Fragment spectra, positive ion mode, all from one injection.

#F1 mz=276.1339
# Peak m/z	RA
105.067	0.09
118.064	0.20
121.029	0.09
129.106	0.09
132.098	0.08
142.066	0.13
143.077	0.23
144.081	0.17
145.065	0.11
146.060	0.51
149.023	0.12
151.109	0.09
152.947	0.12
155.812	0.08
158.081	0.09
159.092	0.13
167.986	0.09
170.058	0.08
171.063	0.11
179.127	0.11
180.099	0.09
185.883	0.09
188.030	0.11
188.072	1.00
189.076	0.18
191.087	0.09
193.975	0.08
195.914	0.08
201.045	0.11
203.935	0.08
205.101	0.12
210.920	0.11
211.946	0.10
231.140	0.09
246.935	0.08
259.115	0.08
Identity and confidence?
C14H18N3O3+; most likely C14H17N3O3 as [M+H]+. No structure assigned. RT = 76 s

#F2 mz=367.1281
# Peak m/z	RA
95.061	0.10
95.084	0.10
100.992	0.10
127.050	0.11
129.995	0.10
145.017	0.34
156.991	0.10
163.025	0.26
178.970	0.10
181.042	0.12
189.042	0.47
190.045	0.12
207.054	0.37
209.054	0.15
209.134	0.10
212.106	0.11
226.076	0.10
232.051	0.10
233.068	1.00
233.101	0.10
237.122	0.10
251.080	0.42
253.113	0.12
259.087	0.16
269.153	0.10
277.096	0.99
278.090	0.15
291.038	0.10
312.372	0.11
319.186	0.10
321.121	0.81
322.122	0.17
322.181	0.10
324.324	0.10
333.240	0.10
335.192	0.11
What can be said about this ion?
Precursor loses CH2O2 to 321.121, H3PO4 to 269.153. By mass alone: 95.061 C5H7N2+. RT = 96 s

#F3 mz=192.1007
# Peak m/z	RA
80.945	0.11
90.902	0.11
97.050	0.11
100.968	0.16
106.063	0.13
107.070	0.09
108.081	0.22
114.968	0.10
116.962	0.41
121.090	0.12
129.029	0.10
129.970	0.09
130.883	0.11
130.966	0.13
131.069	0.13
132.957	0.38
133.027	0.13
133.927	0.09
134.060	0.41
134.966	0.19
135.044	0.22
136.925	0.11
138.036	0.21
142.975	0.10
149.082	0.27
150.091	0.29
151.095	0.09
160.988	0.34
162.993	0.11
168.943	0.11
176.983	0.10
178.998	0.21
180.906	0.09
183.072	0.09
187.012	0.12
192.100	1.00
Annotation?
Best ion formula, uncertain: C11H14NO2+. Some main peaks are unassigned, so the spectrum may be mixed. RT = 156 s

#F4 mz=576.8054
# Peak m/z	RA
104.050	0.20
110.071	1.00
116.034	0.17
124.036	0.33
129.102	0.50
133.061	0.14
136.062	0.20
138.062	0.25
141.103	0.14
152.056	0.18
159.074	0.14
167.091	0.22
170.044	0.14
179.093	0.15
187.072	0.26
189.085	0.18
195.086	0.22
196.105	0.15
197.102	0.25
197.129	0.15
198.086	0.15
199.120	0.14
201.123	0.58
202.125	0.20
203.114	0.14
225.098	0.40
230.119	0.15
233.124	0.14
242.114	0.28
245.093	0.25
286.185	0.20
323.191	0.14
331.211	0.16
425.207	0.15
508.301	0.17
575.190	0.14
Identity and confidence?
By mass alone: 141.103 C7H13N2O+, 116.034 C4H6NO3+, 104.050 C7H6N+. RT = 181 s

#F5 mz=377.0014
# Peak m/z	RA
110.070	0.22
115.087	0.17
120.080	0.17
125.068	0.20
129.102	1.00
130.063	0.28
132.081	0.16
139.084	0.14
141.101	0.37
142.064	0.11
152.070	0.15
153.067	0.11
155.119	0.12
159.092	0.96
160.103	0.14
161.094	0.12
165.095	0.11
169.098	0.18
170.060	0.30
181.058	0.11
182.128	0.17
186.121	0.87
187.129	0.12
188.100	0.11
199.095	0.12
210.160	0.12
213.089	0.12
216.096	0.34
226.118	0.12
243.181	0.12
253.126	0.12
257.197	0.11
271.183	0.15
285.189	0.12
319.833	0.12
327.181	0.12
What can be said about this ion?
By mass alone: 132.081 C9H10N+, 120.080 C8H10N+, 115.087 C5H11N2O+. Possible markers: 120.080 (phenylalanine immonium). RT = 190 s

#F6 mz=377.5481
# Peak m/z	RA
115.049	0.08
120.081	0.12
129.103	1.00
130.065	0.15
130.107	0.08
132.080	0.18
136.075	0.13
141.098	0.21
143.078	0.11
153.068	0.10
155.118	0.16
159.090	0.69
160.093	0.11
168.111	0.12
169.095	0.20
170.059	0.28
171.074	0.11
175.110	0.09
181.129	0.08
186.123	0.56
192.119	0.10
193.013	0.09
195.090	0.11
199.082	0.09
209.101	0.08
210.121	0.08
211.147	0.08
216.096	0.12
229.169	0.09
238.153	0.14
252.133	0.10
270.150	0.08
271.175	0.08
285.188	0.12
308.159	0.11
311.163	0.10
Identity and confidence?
By mass alone: 132.080 C9H10N+, 130.065 C9H8N+, 129.103 C6H13N2O+, 120.081 C8H10N+, 115.049 C4H7N2O2+. Possible markers: 130.065 (indole methylene). RT = 191 s

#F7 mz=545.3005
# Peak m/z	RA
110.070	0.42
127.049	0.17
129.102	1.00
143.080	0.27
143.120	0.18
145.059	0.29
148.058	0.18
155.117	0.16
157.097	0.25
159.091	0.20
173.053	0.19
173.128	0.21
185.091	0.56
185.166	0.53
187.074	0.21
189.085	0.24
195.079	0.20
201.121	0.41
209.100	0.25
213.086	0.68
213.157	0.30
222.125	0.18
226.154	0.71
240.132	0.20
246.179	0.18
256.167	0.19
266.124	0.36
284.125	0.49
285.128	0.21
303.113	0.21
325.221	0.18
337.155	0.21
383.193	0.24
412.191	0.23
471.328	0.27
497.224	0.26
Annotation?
By mass alone: 145.059 C5H9N2O3+. RT = 211 s

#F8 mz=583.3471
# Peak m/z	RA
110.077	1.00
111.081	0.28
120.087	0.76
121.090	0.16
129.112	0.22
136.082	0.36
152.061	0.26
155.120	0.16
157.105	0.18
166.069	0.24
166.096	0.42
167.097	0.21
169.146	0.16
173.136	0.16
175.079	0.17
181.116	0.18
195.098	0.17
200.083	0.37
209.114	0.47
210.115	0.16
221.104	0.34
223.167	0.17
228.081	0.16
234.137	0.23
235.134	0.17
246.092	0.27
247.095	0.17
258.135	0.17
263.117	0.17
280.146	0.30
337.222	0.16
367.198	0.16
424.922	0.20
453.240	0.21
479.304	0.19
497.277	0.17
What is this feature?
By mass alone: 129.112 C5H13N4+. RT = 224 s

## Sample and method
Source: Homo sapiens
Mass spectrometer: maXis
Method: aqueous extract, maXis
Material: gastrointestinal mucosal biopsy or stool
Data set: Human dataset
Keywords: Human, Gastrointestinal tract
